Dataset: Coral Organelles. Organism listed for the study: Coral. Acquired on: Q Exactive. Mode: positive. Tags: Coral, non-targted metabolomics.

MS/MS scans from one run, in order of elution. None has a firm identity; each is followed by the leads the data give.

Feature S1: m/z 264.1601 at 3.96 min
{"ions": [[105.070, 28, "C8H9+ (C7H13NO3 lost)"], [134.097, 100, "C9H12N+ (C6H10O3 lost)"], [264.160, 19, "C15H22NO3+ (precursor)"]]}
Assignment: Tentative composition C15H22NO3+.

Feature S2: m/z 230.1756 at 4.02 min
{"ions": [[75.987, 3], [82.000, 3], [87.904, 3], [100.112, 45, "C6H14N+ (C6H10O3 lost)"], [101.023, 4, "C4H5O3+ (C8H19N lost)"], [137.989, 3], [152.143, 7, "C10H18N+ (C2H6O3 lost)"], [153.092, 3, "C9H13O2+ (C3H11NO lost)"], [155.071, 7], [170.154, 25, "C10H20NO+ (C2H4O2 lost)"], [212.130, 4], [212.176, 3], [230.175, 100, "C12H24NO3+ (precursor)"]]}
Assignment: Tentative composition C12H24NO3+.

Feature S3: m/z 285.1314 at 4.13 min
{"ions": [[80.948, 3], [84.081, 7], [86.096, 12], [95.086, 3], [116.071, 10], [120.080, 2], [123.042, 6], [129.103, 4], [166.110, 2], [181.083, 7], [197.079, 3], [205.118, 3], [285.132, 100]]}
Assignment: By mass alone: 129.103 C6H13N2O+, 116.071 C5H10NO2+, 86.096 C5H12N+, 84.081 C5H10N+. Tentative formulas, best first: C10H17N6O4+ (score 0.11, explains 81%).
